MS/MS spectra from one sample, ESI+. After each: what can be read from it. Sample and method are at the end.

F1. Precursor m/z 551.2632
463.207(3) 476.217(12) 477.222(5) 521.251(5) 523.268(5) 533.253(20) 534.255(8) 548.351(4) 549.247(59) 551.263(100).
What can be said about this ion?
Formula candidates: C27H39N2O10+ (score 0.44, explains 90%); C30H40NaO8+ (score 0.17, explains 87%). It comes off at 6.5 min.

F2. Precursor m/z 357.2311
315.182(26)[C17H23N4O2+ (C3H6 lost)] 316.184(4) 357.231(100)[precursor].
Annotation?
[M+H]+ of C20H28N4O2, probably Rolofylline, CCCn1c(=O)c2nc(C34CC5CC(CC3C5)C4)[nH]c2n(CCC)c1=O. Estimated probability 0.86. It comes off at 6.6 min.
Candidates for C20H28N4O2 [M+H]+, with the chance of each: Rolofylline, CCCn1c(=O)c2nc(C34CC5CC(CC3C5)C4)[nH]c2n(CCC)c1=O, p=86%; not listed, p=14%

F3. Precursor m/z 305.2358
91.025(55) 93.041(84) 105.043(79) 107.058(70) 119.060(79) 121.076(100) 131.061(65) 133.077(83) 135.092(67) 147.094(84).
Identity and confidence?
No annotation. It comes off at 6.7 min.

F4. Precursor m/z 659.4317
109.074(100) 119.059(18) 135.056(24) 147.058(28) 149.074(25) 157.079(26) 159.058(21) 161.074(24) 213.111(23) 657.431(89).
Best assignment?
Ion formula probably C42H59O6+. This ion alone may not settle the call. Some main peaks are unassigned, so the spectrum may be mixed. It comes off at 6.8 min.

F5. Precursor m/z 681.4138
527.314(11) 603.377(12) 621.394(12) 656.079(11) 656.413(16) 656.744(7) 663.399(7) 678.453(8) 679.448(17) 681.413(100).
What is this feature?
Composition C42H58NaO6+; not identified further. A better scan would help confirm this. It comes off at 6.9 min.

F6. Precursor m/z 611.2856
491.206(15)[C30H27N4O3+ (C5H12O3 lost)] 503.244(48) 504.244(16)[C29H34N3O5+ (C6H5NO lost)] 535.266(10) 567.294(19)[C34H39N4O4+ (CO2 lost)] 568.302(8) 579.259(100)[C34H35N4O5+ (CH4O lost)] 580.260(39) 581.265(9) 611.286(73).
Best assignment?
Ion C35H39N4O6+, likely [M+H]+ of C35H38N4O6; structure open. Likely class: Tetrapyrroles and derivatives. Estimated probability 0.80. It comes off at 7.0 min.

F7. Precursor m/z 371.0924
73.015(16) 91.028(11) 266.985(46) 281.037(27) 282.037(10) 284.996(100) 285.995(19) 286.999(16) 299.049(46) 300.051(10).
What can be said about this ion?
Reads as iron adduct ion (FeC14H23N2O6+). A better scan would help confirm this. Estimated probability 0.70. It comes off at 7.2 min.

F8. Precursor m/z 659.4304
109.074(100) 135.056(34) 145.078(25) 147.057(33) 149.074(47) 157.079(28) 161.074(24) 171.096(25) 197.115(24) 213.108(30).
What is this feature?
Ion formula probably C42H59O6+. This ion alone may not settle the call. Some main peaks are unassigned, so the spectrum may be mixed. It comes off at 7.3 min.

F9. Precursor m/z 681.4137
467.288(4)[C31H40NaO2+] 527.311(11) 528.314(4) 589.347(3) 603.382(11) 604.389(5) 621.391(8)[C40H54NaO4+ (C2H4O2 lost)] 663.406(4)[C42H56NaO5+ (H2O lost)] 664.406(2) 681.414(100)[precursor].
Annotation?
Tentatively Fucoxanthin, CC(=O)OC1CC(C)(C)C(=C=CC(C)=CC=CC(C)=CC=CC=C(C)C=CC=C(C)C(=O)CC23OC2(C)CC(O)CC3(C)C)C(C)(O)C1 (C42H58O6, [M+Na]+). Likely class: Prenol lipids. Estimated probability 0.50. It comes off at 7.3 min.
Candidates for C42H58O6 [M+Na]+, with the chance of each: Fucoxanthin, CC(=O)OC1CC(C)(C)C(=C=CC(C)=CC=CC(C)=CC=CC=C(C)C=CC=C(C)C(=O)CC23OC2(C)CC(O)CC3(C)C)C(C)(O)C1, p=50%; CC(=O)OC1CC(C)(C)C2(C=CC(C)=CC=CC(C)=CC=CC=C(C)C=CC=C(C)C(=O)CC34OC3(C)CC(O)CC4(C)C)OC2(C)C1, p=3%; not listed, p=47%

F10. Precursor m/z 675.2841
184.868(10) 200.935(9) 498.202(100) 499.205(50) 500.211(24) 501.220(6) 572.281(10)[C36H39NNaO4+ (CHN3O3 lost)] 647.286(17)[C36H40N4NaO6+ (CO lost)] 673.248(7) 675.282(15)[precursor].
What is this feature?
Ion formula probably C37H40N4NaO7+. This ion alone may not settle the call. Estimated probability 0.71. It comes off at 7.9 min.

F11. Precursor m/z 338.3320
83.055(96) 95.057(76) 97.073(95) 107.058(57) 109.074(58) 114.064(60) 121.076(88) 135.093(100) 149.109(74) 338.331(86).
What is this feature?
Fragments with one fitting formula: 121.076 C7H9N2+. It comes off at 8.0 min.

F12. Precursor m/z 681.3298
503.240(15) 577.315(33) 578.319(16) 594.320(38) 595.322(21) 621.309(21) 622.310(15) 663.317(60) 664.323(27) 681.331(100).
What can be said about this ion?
Formula candidates: C31H54O14P+ (score 0.44, explains 97%). Precursor loses C3H2O3 to 595.322. It comes off at 8.1 min.

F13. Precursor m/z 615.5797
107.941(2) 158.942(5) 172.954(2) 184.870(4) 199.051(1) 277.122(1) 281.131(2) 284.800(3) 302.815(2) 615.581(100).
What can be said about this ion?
Reads as inorganic or metal-containing ion. A better scan would help confirm this. Estimated probability 0.78. It comes off at 9.2 min.

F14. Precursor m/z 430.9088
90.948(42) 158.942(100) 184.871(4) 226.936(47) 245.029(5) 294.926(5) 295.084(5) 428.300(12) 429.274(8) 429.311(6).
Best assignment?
Reads as inorganic or metal-containing ion. Estimated probability 0.80. It comes off at 9.6 min.

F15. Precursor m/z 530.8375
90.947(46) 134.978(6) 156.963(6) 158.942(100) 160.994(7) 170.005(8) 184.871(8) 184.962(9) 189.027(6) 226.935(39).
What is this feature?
Reads as inorganic or metal-containing ion. Estimated probability 0.80. It comes off at 9.7 min.

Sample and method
Organism listed for the study: Rivulariaceae
MS platform: maXis
Method: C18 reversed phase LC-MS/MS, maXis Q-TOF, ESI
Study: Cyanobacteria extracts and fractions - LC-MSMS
